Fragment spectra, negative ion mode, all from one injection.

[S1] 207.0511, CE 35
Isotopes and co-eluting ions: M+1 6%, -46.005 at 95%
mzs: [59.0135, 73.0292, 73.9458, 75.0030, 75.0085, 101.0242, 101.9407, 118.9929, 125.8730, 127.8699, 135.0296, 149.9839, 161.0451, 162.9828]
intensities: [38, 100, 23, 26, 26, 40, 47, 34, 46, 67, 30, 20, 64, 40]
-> Composition C7H11O7-; not identified further. This scan alone may not settle the call. Much of the strong signal is not assigned to this ion. It comes off at 763 s.

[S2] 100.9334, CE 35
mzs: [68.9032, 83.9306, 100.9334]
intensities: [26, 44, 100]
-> Reads as inorganic or metal-containing ion. This scan alone may not settle the call. Confidence 0.78. It comes off at 764 s.

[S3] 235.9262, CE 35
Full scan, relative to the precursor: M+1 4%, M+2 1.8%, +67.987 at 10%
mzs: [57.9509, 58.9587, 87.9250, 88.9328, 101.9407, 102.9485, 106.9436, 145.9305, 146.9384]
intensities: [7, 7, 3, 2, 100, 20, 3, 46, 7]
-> Reads as inorganic or metal-containing ion. Confidence 0.80. It comes off at 764 s.

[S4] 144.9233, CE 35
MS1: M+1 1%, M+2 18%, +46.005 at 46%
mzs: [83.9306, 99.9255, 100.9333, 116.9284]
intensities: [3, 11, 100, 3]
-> Reads as inorganic or metal-containing ion. Confidence 0.80. It comes off at 764 s.

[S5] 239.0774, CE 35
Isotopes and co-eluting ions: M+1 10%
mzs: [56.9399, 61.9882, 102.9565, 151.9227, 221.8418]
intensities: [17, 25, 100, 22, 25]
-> Best ion formula, uncertain: C8H15O8-. Much of the strong signal is not assigned to this ion. It comes off at 764 s.

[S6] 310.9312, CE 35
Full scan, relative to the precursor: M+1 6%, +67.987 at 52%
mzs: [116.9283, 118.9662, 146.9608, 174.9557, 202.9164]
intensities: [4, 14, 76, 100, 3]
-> Reads as inorganic or metal-containing ion. Confidence 0.80. It comes off at 764 s.

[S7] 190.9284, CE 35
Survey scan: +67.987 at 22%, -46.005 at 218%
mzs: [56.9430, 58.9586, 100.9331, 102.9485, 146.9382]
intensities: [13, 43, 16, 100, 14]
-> Reads as inorganic or metal-containing ion. Confidence 0.80. It comes off at 764 s.

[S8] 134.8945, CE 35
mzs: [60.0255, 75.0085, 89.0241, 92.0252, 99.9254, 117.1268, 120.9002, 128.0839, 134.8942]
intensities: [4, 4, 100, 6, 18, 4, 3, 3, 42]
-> Reads as inorganic or metal-containing ion. This scan alone may not settle the call. Confidence 0.78. The spectrum may be mixed. It comes off at 765 s.

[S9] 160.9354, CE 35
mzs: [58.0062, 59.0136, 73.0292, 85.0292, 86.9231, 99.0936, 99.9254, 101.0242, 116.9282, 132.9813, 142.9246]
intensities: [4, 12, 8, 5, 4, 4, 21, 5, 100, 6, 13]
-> Reads as inorganic or metal-containing ion. Confidence 0.80. The spectrum may be mixed. It comes off at 765 s.

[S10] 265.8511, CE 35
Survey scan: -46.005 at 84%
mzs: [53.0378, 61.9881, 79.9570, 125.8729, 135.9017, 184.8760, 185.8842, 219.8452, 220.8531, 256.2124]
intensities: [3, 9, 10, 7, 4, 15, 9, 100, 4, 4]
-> Reads as inorganic or metal-containing ion. Confidence 0.80. It comes off at 765 s.

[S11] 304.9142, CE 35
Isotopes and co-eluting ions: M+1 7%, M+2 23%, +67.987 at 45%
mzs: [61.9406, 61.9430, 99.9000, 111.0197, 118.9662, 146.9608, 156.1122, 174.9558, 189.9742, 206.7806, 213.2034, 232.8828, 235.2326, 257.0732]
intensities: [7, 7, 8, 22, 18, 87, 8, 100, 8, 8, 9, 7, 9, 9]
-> Reads as inorganic or metal-containing ion. Confidence 0.80. It comes off at 765 s.

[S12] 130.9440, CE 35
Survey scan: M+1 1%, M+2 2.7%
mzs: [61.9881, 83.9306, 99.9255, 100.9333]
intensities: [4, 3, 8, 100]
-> Reads as inorganic or metal-containing ion. Confidence 0.80. It comes off at 766 s.

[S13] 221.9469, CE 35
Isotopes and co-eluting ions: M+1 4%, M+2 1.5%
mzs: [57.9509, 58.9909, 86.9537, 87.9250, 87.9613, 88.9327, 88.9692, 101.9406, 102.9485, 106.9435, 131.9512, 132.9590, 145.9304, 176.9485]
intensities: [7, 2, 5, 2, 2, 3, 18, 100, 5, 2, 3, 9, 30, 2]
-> Reads as inorganic or metal-containing ion. Confidence 0.80. It comes off at 766 s.

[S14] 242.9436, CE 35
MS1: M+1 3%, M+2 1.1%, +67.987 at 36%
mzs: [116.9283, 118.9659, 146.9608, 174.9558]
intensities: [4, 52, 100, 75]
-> Reads as inorganic or metal-containing ion. Confidence 0.80. It comes off at 766 s.

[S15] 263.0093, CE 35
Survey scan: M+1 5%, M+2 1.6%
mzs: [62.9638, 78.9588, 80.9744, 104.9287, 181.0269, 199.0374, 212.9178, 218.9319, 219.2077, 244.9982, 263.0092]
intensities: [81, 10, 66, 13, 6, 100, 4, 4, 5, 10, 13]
annotation: [null, "O3P- (C5H13O5P lost)", "H2O3P- (C5H11O5P lost)", null, "C5H10O5P- (H3O3P lost)", null, null, null, null, "C5H11O7P2- (H2O lost)", "C5H13O8P2- precursor"]
-> Best ion formula, uncertain: C5H13O8P2-. Confidence 0.89. It comes off at 766 s.

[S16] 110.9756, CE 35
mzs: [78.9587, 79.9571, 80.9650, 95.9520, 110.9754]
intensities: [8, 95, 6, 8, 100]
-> Reads as magnesium adduct ion (MgC3H3OS-). Confidence 0.68. The spectrum may be mixed. It comes off at 766 s.

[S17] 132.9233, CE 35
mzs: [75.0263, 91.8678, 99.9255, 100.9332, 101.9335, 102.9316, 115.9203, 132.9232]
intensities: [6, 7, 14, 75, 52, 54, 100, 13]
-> Reads as inorganic or metal-containing ion. Confidence 0.80. It comes off at 766 s.

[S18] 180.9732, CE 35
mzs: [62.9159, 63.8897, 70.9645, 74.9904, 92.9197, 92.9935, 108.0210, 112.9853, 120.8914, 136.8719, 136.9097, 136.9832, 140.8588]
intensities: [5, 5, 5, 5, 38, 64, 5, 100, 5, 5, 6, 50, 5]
annotation: [null, null, null, null, null, null, null, "C2F3O2- (CHNaO2 lost)", null, null, null, "C2HF3NaO2- (CO2 lost)", null]
-> [M-H+HCOONa]- of C2HF3O2, probably Trifluoroacetic acid, O=C(O)C(F)(F)F. This ion alone may not settle the call. Confidence 0.71. The spectrum may be mixed. It comes off at 766 s.

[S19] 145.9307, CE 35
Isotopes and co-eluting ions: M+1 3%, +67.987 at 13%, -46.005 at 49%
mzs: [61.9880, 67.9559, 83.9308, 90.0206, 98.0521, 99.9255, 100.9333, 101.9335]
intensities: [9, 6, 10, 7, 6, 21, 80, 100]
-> Reads as inorganic or metal-containing ion. Confidence 0.80. It comes off at 766 s.

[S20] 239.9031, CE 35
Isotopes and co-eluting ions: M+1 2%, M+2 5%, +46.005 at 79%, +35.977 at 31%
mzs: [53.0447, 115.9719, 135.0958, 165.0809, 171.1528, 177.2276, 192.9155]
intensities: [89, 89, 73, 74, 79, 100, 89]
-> Reads as inorganic or metal-containing ion. This scan alone may not settle the call. Confidence 0.78. It comes off at 767 s.

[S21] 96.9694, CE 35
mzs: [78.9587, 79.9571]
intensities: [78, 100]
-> Reads as inorganic or metal-containing ion. Confidence 0.65. The spectrum may be mixed. It comes off at 767 s.

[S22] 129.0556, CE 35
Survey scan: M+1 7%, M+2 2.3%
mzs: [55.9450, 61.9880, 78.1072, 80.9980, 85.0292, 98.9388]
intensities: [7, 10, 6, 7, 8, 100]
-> Best ion formula, uncertain: C6H9O3-. This scan alone may not settle the call. Much of the strong signal is not assigned to this ion. It comes off at 767 s.

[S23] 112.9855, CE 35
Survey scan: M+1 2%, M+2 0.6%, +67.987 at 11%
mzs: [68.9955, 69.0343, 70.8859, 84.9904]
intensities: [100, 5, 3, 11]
annotation: ["CF3- (CO2 lost)", null, null, "CF3O- (CO lost)"]
-> [M-H]- of C2HF3O2, probably Trifluoroacetic acid, O=C(O)C(F)(F)F. Confidence 0.81. It comes off at 767 s.
Structure candidates for C2HF3O2 [M-H]-, most likely first: Trifluoroacetic acid, O=C(O)C(F)(F)F 0.81 | something else 0.19

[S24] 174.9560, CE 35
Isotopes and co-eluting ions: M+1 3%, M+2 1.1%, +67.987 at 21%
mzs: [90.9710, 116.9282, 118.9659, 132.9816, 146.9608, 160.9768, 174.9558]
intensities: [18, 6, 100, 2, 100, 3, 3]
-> Reads as calcium adduct ion (CaC3H3O6-). Confidence 0.89. It comes off at 768 s.

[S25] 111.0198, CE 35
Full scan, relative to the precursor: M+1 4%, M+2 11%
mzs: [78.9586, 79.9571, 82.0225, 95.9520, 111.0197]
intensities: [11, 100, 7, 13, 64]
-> Reads as inorganic or metal-containing ion. Confidence 0.80. It comes off at 768 s.

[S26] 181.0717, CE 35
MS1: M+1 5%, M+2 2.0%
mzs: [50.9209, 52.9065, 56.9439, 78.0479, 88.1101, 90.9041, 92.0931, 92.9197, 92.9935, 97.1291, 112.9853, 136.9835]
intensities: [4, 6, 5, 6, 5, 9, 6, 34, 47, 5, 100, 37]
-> Best ion formula, uncertain: C6H13O6-. Much of the strong signal is not assigned to this ion. It comes off at 768 s.

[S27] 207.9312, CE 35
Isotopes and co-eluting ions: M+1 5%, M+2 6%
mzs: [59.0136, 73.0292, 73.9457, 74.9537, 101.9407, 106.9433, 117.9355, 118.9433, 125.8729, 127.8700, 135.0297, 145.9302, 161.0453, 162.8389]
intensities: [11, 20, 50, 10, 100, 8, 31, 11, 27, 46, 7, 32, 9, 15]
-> Reads as inorganic or metal-containing ion. Confidence 0.80. It comes off at 768 s.

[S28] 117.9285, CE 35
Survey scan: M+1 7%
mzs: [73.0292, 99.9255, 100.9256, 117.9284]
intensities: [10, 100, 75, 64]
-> Reads as inorganic or metal-containing ion. Confidence 0.80. It comes off at 768 s.

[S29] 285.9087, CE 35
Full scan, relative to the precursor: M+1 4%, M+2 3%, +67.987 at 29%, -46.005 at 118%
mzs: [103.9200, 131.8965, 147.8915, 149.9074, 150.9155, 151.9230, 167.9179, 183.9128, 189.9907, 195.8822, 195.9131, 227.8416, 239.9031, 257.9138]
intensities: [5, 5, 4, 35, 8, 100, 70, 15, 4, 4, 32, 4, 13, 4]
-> Reads as inorganic or metal-containing ion. Confidence 0.80. It comes off at 768 s.

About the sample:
Source: Homo sapiens
Mass spectrometer: Thermo Fusion Tribrid Orbitrap
Material: colon biopsy
Clinical group: ulcerative colitis
Treatment: before FMT-AID
Run details: sample source: Biopsy; chromatography: Reversed phase; ACQUITY UPLC CSH C18 (100 x 1 mm, 1.7 um); factor: Pre-FMT
Title: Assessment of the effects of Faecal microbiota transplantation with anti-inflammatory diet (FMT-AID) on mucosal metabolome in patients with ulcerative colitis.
